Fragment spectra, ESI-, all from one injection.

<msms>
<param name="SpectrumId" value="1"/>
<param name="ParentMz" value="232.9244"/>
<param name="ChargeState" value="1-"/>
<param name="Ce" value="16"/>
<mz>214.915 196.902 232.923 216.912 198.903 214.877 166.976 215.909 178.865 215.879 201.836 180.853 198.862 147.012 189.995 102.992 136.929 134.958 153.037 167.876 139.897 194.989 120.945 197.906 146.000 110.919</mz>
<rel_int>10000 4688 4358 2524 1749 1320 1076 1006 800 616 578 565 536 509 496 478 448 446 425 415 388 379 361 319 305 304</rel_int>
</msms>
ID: Likely inorganic or metal-containing ion. This scan alone may not settle the call. Estimated probability 0.78. RT = 1002 s

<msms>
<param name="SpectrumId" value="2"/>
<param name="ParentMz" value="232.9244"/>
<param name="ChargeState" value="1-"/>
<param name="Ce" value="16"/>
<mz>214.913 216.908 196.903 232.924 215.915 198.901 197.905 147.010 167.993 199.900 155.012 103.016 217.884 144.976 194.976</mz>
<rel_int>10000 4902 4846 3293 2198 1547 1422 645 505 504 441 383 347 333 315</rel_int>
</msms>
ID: Likely inorganic or metal-containing ion. Estimated probability 0.80. RT = 956 s

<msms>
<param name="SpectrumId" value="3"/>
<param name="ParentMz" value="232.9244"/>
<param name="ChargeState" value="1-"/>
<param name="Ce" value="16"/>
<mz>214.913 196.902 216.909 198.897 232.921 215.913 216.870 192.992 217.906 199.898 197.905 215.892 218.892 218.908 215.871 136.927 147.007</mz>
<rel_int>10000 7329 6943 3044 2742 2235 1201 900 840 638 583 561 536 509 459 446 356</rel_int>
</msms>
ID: Likely inorganic or metal-containing ion. Estimated probability 0.80. RT = 965 s

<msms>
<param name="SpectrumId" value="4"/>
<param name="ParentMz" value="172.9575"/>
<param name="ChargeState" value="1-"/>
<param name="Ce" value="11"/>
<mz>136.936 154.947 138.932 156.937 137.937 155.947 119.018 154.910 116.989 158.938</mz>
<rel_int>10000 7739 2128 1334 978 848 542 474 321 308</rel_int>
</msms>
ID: Likely inorganic or metal-containing ion. Estimated probability 0.80. RT = 959 s

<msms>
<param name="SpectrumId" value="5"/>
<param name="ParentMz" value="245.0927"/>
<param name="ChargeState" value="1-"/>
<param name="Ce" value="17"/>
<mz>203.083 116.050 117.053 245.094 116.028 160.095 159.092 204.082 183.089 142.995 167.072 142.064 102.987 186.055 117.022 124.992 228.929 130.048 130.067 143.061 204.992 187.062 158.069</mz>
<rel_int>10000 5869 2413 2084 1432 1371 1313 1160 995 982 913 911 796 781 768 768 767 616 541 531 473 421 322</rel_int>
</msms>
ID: The ion is C13H13N2O3-. This scan alone may not settle the call. RT = 991 s

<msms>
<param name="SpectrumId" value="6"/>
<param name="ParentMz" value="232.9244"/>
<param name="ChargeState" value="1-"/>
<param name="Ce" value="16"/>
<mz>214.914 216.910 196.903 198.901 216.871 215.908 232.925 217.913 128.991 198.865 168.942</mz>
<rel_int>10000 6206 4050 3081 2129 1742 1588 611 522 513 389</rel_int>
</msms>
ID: Likely inorganic or metal-containing ion. Estimated probability 0.80. RT = 931 s

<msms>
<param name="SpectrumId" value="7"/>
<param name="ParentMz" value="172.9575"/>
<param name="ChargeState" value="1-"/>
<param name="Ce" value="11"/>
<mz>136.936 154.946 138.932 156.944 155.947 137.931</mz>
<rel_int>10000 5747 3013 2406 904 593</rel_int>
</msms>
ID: Likely inorganic or metal-containing ion. Estimated probability 0.80. RT = 980 s

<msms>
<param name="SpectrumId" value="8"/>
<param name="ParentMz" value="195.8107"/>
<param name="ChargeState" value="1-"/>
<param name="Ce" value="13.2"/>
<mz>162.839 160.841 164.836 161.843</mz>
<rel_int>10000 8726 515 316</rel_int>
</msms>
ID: Likely inorganic or metal-containing ion. Estimated probability 0.80. RT = 1002 s

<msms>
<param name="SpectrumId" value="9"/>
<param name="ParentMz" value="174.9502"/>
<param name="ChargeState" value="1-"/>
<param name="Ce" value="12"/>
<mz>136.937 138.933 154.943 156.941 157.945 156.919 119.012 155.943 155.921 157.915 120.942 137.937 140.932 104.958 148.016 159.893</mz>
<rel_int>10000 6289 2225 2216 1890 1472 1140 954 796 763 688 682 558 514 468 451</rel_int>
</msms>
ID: Likely inorganic or metal-containing ion. Estimated probability 0.80. RT = 954 s

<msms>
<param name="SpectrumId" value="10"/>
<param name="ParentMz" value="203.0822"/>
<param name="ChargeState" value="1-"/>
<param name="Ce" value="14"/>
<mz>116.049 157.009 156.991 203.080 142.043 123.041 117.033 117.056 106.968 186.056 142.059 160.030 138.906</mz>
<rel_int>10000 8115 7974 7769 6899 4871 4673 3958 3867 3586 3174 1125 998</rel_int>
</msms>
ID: The ion is C11H11N2O2-. This scan alone may not settle the call. Much of the strong signal is not assigned to this ion. RT = 979 s

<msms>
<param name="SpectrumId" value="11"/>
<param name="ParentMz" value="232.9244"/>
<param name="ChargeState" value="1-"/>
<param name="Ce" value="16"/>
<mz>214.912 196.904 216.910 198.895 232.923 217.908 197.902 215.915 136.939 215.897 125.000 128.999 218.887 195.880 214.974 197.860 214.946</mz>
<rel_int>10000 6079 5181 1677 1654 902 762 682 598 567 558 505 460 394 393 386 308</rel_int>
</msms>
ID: Likely inorganic or metal-containing ion. Estimated probability 0.80. RT = 989 s

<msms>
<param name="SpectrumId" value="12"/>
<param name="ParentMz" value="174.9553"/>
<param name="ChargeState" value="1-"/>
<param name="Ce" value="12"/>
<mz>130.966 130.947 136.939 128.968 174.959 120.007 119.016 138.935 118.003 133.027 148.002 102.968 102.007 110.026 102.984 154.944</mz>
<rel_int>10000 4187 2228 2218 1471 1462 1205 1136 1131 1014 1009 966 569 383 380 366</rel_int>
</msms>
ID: Ion formula probably CH5O6P2-. RT = 1005 s

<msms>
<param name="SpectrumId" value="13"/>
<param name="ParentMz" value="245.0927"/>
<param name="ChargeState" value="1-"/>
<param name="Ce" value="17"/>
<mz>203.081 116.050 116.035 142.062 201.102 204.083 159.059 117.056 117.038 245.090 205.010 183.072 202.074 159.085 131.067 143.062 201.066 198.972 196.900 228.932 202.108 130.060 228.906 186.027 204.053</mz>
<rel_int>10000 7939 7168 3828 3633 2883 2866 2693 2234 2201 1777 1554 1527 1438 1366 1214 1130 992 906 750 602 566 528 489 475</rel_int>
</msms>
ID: Likely N-Acetyltryptophan, CC(=O)NC(Cc1c[nH]c2ccccc12)C(=O)O (C13H14N2O3, [M-H]-). Class: Carboxylic acids and derivatives. This scan alone may not settle the call. Estimated probability 0.71. RT = 968 s.
Fragment ions: 116.035 C4H6NO3- loss of C9H7N; 116.050 C8H6N- loss of C5H7NO3; 201.066 C11H9N2O2- loss of C2H4O; 201.102 C12H13N2O- loss of CO2; 202.074 C11H10N2O2-•; 203.081 C11H11N2O2- loss of C2H2O; 245.090 precursor
Possible structures for C13H14N2O3 [M-H]- (probability): N-Acetyltryptophan, CC(=O)NC(Cc1c[nH]c2ccccc12)C(=O)O, p=71%; other, p=29%

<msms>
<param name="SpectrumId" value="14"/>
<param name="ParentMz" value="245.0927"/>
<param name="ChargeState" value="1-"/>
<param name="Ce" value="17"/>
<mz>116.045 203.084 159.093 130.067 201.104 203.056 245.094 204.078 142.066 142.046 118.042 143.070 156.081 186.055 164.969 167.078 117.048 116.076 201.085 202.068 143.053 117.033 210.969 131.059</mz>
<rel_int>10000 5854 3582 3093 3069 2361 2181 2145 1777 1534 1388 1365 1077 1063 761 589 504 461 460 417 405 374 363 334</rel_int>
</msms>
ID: C13H13N2O3-; most likely C13H14N2O3 as [M-H]-. No structure assigned. RT = 979 s

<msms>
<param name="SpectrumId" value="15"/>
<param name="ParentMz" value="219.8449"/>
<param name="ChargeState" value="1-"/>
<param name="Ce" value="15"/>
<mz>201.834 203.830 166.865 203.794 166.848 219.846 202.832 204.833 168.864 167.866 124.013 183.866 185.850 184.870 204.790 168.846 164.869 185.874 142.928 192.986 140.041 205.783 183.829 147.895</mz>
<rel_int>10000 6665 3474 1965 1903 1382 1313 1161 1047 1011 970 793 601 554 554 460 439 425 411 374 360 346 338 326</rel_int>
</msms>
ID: Likely inorganic or metal-containing ion. Estimated probability 0.80. RT = 1005 s

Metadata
Sample origin: Homo sapiens
MS platform: Agilent 6550 QTOF
Preparation in this study: Chloroform-methanol (2:1) extraction split into aqueous and organic fractions, reconstituted in methanol-water with reserpine internal standard; HILIC and RPLC on Agilent 6550 Q-TOF, positive and negative ionization.
Sample: material: follicular fluid; clinical group: unexplained infertility; method: HILIC negative mode; sample source: Follicular fluid; fertility status: UI
Study: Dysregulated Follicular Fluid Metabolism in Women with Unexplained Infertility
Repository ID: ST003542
